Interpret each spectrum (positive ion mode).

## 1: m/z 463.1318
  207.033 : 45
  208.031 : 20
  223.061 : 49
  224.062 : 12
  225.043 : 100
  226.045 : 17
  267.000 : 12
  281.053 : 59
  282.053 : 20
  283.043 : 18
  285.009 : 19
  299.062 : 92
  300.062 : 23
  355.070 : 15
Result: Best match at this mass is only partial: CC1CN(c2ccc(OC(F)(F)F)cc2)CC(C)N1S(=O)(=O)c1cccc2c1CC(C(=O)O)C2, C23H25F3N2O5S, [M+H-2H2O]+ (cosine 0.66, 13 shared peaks). tR 389 s.

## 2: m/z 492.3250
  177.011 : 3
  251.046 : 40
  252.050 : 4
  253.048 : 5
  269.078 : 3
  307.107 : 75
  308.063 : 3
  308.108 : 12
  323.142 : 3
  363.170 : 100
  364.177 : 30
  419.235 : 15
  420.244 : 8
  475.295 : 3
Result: Best ion formula, uncertain: C28H47NO4P+. Another ion of the same compound would help confirm this. tR 405 s.

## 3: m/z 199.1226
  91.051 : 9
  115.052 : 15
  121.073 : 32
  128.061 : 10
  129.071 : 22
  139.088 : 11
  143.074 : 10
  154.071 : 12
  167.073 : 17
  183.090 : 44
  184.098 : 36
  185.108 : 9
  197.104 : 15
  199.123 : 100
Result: Likely formula C13H14N2 ([M+H]+, ion C13H15N2+). A better scan would help confirm this. tR 343 s.

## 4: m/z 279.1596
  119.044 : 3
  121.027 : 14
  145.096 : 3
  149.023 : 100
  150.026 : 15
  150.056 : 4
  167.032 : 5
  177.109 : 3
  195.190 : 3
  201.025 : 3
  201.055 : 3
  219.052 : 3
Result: Likely formula C16H22O4 ([M+H]+, ion C16H23O4+). Likely class: Benzene and substituted derivatives. A better scan would help confirm this. tR 382 s.
Possible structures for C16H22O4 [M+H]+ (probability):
  Dibutyl phthalate, CCCCOC(=O)c1ccccc1C(=O)OCCCC, p=0.30
  Diisobutyl phthalate, CC(C)COC(=O)c1ccccc1C(=O)OCC(C)C, p=0.05
  something else, p=0.65

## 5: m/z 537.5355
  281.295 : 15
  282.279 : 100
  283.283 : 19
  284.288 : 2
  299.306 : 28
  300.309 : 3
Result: [M+H]+ of C34H68N2O2; a weak lead is N-[2-(hexadecanoylamino)ethyl]hexadecanamide, CCCCCCCCCCCCCCCC(=O)NCCNC(=O)CCCCCCCCCCCCCCC or something close to it. Likely class: Fatty Acyls. tR 389 s.
Possible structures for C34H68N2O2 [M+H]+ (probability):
  N-[2-(hexadecanoylamino)ethyl]hexadecanamide, CCCCCCCCCCCCCCCC(=O)NCCNC(=O)CCCCCCCCCCCCCCC, p=0.68
  something else, p=0.32

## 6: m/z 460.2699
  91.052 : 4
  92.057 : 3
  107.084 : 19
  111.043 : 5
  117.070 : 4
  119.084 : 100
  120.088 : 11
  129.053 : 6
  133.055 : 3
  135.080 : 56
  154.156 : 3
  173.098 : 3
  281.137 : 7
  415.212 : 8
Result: Ion formula C26H38NO6+; adduct and structure open. A better scan would help confirm this. tR 370 s.

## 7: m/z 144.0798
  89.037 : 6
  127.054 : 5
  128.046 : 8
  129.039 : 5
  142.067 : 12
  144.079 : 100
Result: Neutral losses: NH3 to 127.054. Peaks explained: 127.054 C10H7+, 89.037 C7H5+. Best ion formula, uncertain: C10H10N+. tR 414 s.

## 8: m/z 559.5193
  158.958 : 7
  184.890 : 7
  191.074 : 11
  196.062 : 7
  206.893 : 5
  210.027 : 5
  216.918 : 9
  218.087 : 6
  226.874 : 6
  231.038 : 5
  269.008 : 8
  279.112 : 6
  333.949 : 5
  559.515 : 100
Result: Ion formula C34H68N2NaO2+; adduct and structure open. Another ion of the same compound would help confirm this. tR 425 s.

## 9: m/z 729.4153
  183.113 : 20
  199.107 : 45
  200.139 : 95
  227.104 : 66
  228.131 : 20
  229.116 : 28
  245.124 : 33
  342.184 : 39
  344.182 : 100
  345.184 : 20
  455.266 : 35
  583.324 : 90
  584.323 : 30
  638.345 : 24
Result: No confident match or formula. tR 345 s.

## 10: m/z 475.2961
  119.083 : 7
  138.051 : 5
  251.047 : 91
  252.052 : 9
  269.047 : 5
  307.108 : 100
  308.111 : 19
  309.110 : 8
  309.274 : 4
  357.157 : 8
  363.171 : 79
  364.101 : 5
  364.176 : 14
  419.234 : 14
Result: Neutral losses: C4H8 to 419.234. Likely formula C28H43O4P ([M+H]+, ion C28H44O4P+). Likely class: Organic phosphoric acids and derivatives. tR 405 s.
Possible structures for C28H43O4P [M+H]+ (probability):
  bis(2,4-ditert-butylphenyl) hydrogen phosphate, CC(C)(C)c1ccc(OP(=O)(O)Oc2ccc(C(C)(C)C)cc2C(C)(C)C)c(C(C)(C)C)c1, p=0.30
  bis(2,6-ditert-butylphenyl) hydrogen phosphate, CC(C)(C)c1cccc(C(C)(C)C)c1OP(=O)(O)Oc1c(C(C)(C)C)cccc1C(C)(C)C, p=0.07
  CC(C)(C)CC(C)(C)c1ccc(OP(=O)(O)Oc2ccc(C(C)(C)CC(C)(C)C)cc2)cc1, p=0.04
  bis(3,5-ditert-butylphenyl) hydrogen phosphate, CC(C)(C)c1cc(OP(=O)(O)Oc2cc(C(C)(C)C)cc(C(C)(C)C)c2)cc(C(C)(C)C)c1, p=0.03
  something else, p=0.56

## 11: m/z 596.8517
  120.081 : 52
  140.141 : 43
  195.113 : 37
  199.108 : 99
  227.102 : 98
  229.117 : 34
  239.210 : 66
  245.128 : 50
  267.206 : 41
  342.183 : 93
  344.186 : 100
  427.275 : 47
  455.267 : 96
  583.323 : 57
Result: By mass alone: 120.081 C8H10N+. Often a marker: 120.081 (phenylalanine immonium); isomers are possible. tR 360 s.

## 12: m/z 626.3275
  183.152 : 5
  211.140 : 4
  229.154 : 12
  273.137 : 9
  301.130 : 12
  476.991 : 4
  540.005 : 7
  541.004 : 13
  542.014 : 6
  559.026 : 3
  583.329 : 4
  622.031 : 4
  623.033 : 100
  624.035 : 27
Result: Best ion formula, uncertain: C31H44N7O7+. A better scan would help confirm this. Some main peaks are unassigned, so the spectrum may be mixed. tR 355 s.

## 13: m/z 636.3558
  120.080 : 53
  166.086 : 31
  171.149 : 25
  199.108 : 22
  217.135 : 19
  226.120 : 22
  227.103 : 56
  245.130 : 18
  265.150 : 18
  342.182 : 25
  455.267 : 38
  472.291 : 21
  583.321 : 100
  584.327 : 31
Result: By mass alone: 171.149 C9H19N2O+. tR 332 s.

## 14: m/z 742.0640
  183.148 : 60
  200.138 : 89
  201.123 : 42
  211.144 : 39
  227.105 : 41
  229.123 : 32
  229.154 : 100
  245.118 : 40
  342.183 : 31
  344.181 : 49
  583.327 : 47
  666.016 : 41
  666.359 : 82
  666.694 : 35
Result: Unassigned. tR 352 s.

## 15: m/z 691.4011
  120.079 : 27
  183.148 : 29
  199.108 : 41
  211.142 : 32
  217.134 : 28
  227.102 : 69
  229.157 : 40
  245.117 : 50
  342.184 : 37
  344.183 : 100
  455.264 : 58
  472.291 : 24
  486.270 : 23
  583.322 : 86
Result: Not annotated. tR 351 s.

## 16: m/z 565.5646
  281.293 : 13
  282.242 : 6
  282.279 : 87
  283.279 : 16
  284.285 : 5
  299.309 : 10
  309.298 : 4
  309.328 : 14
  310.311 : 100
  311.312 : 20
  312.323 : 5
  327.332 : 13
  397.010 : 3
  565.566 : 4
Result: [M+H]+ of C36H72N2O2; probably N-[2-(hexadecanoylamino)ethyl]octadecanamide, CCCCCCCCCCCCCCCCCC(=O)NCCNC(=O)CCCCCCCCCCCCCCC or a near isomer. Likely class: Fatty Acyls. tR 392 s.
Possible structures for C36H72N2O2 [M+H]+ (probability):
  N-[2-(hexadecanoylamino)ethyl]octadecanamide, CCCCCCCCCCCCCCCCCC(=O)NCCNC(=O)CCCCCCCCCCCCCCC, p=0.73
  something else, p=0.27

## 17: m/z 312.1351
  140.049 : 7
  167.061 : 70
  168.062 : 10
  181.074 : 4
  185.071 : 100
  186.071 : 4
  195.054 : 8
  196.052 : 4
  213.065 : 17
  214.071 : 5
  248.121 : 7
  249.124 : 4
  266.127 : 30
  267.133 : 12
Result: Tentatively CC(C)C(NC(=O)c1cc2c(cn1)[nH]c1ccccc12)C(=O)O (C17H17N3O3, [M+H]+). tR 369 s.
Possible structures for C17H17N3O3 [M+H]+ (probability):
  CC(C)C(NC(=O)c1cc2c(cn1)[nH]c1ccccc12)C(=O)O, p=0.57
  CC(C)C(NC(=O)c1nccc2c1[nH]c1ccccc12)C(=O)O (in silico), p=0.05
  something else, p=0.38

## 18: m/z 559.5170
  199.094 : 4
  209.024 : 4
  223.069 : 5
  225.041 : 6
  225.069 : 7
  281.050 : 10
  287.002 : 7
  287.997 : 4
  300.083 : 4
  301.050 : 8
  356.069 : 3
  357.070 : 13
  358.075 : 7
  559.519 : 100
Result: Ion formula C34H68N2NaO2+; adduct and structure open. Another ion of the same compound would help confirm this. tR 397 s.

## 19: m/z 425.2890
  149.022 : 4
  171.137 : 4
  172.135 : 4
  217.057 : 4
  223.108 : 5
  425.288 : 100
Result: Best ion formula, uncertain: C19H41N2O8+. A better scan would help confirm this. tR 395 s.
Possible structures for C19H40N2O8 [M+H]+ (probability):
  CC(C)(C)OC(=O)NCCOCCOCCOCCOCCOCCOCCN, p=0.33
  something else, p=0.67

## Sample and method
Species: Staphylococcus aureus
Acquired on: impact
Study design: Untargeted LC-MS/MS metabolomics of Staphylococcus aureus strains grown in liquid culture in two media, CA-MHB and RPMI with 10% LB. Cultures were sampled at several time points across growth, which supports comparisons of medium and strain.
Strain: D712
Time: 3.75 h
Method: positive polarity, MS2
Medium: CA-MHB
Study: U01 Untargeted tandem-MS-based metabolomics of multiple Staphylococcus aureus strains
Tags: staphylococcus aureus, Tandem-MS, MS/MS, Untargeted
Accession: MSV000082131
